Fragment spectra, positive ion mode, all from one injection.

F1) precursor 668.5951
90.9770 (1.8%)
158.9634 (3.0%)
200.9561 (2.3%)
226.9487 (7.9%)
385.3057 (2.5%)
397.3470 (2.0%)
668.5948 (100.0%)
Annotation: The ion is C42H79NNaO3+. Another ion of the same compound would help confirm this. Retention 781 s.

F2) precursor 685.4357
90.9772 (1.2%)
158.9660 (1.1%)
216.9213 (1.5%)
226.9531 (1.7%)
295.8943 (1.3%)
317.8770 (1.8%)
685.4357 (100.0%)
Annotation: The ion is C42H63NaO4P+. Another ion of the same compound would help confirm this. Retention 699 s.

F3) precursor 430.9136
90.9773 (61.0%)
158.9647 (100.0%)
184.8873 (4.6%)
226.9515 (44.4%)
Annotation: Likely salt cluster ion: C6H6O12Na7+. Confidence 0.84. Retention 791 s.

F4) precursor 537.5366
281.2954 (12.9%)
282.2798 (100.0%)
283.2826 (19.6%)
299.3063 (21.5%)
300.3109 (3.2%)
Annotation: [M+H]+ of C34H68N2O2; a weak lead is N-[2-(hexadecanoylamino)ethyl]hexadecanamide, CCCCCCCCCCCCCCCC(=O)NCCNC(=O)CCCCCCCCCCCCCCC or something close to it. Likely class: Fatty Acyls. Confidence 0.68. Retention 716 s.
Peaks:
- 299.3063 C18H39N2O+
- 282.2798 C18H36NO+
- 281.2954 C18H37N2+
Candidates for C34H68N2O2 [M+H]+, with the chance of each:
- N-[2-(hexadecanoylamino)ethyl]hexadecanamide, CCCCCCCCCCCCCCCC(=O)NCCNC(=O)CCCCCCCCCCCCCCC: 0.68
- other: 0.32

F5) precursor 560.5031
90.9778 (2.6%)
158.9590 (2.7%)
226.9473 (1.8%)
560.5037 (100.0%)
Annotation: Tentative composition C36H66NO3+. A better scan would help confirm this. Retention 678 s.

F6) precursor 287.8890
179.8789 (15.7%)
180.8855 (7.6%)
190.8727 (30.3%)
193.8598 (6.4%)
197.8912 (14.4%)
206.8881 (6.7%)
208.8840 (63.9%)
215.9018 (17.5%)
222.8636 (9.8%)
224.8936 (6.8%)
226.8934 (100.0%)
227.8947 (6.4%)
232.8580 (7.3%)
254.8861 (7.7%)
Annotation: Likely inorganic or metal-containing ion. Confidence 0.80. Retention 797 s.

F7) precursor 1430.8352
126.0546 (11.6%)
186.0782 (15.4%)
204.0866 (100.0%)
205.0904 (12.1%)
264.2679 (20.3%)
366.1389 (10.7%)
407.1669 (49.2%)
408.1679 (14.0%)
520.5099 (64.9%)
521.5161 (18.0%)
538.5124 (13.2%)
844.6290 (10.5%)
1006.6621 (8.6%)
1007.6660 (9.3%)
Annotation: [M+H]+ of C68H123N3O28; a weak lead is i-Forssman d18:1/16:0, CCCCCCCCCCCCCC=CC(O)C(COC1OC(CO)C(OC2OC(CO)C(O)C(OC3OC(CO)C(O)C(OC4OC(CO)C(O)C(OC5OC(CO)C(O)C(O)C5NC(C)=O)C4NC(C)=O)C3O)C2O)C(O)C1O)NC(=O)CCCCCCCCCCCCCCC or something close to it. Retention 557 s.

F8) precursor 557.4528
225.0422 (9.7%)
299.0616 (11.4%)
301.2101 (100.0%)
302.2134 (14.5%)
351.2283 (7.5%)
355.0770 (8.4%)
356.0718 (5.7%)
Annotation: Likely siloxane background ion. A better scan would help confirm this. Confidence 0.93. Retention 534 s.

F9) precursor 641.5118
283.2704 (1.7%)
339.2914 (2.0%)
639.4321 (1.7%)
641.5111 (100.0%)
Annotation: Tentative composition C39H70NaO5+. A better scan would help confirm this. Retention 718 s.

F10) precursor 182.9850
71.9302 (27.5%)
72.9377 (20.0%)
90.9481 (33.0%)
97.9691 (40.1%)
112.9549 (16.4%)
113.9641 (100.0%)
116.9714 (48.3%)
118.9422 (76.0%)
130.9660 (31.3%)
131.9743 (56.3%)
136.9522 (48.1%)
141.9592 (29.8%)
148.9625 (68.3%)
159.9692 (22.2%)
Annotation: Likely inorganic or metal-containing ion. Confidence 0.80. Retention 798 s.

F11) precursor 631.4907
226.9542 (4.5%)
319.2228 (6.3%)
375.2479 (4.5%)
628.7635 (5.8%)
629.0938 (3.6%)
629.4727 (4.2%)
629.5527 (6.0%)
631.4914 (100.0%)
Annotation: The ion is C37H68NaO6+. A better scan would help confirm this. Retention 658 s.

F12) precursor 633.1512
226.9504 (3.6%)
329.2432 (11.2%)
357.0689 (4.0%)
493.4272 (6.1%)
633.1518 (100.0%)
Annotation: Likely siloxane background ion. A better scan would help confirm this. Confidence 0.93. Retention 571 s.

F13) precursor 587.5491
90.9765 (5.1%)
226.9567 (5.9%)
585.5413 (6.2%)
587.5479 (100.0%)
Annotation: Likely inorganic or metal-containing ion. A better scan would help confirm this. Confidence 0.78. Retention 770 s.

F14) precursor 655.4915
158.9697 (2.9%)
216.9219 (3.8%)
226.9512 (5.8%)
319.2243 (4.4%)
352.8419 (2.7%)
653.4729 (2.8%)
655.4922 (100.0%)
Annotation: Tentative composition C39H68NaO6+. A better scan would help confirm this. Retention 637 s.

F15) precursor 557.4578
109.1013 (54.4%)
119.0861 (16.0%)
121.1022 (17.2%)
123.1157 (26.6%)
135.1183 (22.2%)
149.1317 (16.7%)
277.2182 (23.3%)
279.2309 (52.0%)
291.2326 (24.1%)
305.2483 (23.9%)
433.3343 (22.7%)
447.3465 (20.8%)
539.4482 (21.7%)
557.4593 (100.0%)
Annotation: Tentative composition C36H61O4+. A better scan would help confirm this. Confidence 0.89. Retention 492 s.
Peaks:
- 557.4593 C36H61O4+ precursor
- 539.4482 C36H59O3+ (H2O lost)
- 447.3465 C28H47O4+ (C8H14 lost)
- 305.2483 C20H33O2+
- 291.2326 C19H31O2+
- 121.1022 C9H13+
- 119.0861 C9H11+
- 109.1013 C8H13+

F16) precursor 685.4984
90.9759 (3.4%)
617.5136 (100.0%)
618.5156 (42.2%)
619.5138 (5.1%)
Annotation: Formula candidates: C39H74O5PS+ 0.08. Retention 746 s.

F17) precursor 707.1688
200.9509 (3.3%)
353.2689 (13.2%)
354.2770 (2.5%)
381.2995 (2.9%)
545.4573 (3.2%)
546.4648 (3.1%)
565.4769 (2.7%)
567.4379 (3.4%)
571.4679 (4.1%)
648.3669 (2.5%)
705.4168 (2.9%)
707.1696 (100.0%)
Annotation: Likely siloxane background ion. A better scan would help confirm this. Confidence 0.93. Retention 600 s.

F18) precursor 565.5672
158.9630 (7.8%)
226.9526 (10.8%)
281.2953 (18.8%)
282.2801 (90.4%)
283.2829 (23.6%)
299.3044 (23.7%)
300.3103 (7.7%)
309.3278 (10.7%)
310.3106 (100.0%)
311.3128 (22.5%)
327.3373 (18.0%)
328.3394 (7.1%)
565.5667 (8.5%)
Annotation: [M+H]+ of C36H72N2O2; a weak lead is N-[2-(hexadecanoylamino)ethyl]octadecanamide, CCCCCCCCCCCCCCCCCC(=O)NCCNC(=O)CCCCCCCCCCCCCCC or something close to it. Likely class: Fatty Acyls. Confidence 0.56. Retention 785 s.
Peaks:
- 565.5667 C36H73N2O2+ precursor
- 327.3373 C20H43N2O+
- 310.3106 C20H40NO+
- 309.3278 C20H41N2+
- 282.2801 C18H36NO+
- 281.2953 C18H37N2+
Candidates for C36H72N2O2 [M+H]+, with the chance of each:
- N-[2-(hexadecanoylamino)ethyl]octadecanamide, CCCCCCCCCCCCCCCCCC(=O)NCCNC(=O)CCCCCCCCCCCCCCC: 0.56
- other: 0.44

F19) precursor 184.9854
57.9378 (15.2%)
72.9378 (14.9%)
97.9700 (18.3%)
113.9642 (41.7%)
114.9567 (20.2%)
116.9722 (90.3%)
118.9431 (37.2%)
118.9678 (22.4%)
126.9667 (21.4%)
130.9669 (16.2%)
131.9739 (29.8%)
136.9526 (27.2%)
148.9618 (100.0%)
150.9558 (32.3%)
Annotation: Likely inorganic or metal-containing ion. Confidence 0.80. Retention 796 s.

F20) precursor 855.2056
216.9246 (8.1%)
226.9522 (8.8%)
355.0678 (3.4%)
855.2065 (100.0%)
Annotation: Likely siloxane background ion. A better scan would help confirm this. Confidence 0.93. Retention 655 s.

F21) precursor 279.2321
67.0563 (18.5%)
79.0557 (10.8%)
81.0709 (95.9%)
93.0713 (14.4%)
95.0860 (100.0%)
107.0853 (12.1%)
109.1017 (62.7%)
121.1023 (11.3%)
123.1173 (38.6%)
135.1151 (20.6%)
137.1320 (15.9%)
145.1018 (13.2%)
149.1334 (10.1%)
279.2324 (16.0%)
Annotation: Likely the lipid FA 18:3 (C18H30O2, [M+H]+). Confidence 0.82. Retention 488 s.
Peaks:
- 279.2324 C18H31O2+ precursor
- 149.1334 C11H17+ (C7H14O2 lost)
- 145.1018 C11H13+ (C7H18O2 lost)
- 137.1320 C10H17+ (C8H14O2 lost)
- 123.1173 C9H15+ (C9H16O2 lost)
- 121.1023 C9H13+ (C9H18O2 lost)
- 109.1017 C8H13+ (C10H18O2 lost)
- 107.0853 C8H11+ (C10H20O2 lost)
- 95.0860 C7H11+ (C11H20O2 lost)
- 81.0709 C6H9+ (C12H22O2 lost)

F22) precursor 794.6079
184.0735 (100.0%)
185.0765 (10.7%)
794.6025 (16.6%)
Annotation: Likely the lipid PC O-38:5 (C46H84NO7P, [M+H]+). Confidence 0.86. Retention 583 s.
Peaks:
- 794.6025 C46H85NO7P+ precursor
- 184.0735 C5H15NO4P+

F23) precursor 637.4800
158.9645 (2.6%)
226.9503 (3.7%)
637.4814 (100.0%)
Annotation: Tentative composition C39H66NaO5+. A better scan would help confirm this. Retention 668 s.

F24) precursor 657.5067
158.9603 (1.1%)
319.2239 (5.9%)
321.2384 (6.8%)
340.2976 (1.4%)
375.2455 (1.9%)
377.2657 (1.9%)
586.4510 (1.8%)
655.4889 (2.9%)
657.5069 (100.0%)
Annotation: The ion is C39H70NaO6+. A better scan would help confirm this. Retention 658 s.

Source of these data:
Source given for the study: food metagenome
Instrument: maXis
Material: ground meat
Method: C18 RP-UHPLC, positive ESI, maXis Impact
Extract: ethanol-water (19:1)
Strain: Empire brand, raised without antibiotics
Data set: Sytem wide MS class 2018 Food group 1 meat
Tags: meat, food, GFOP
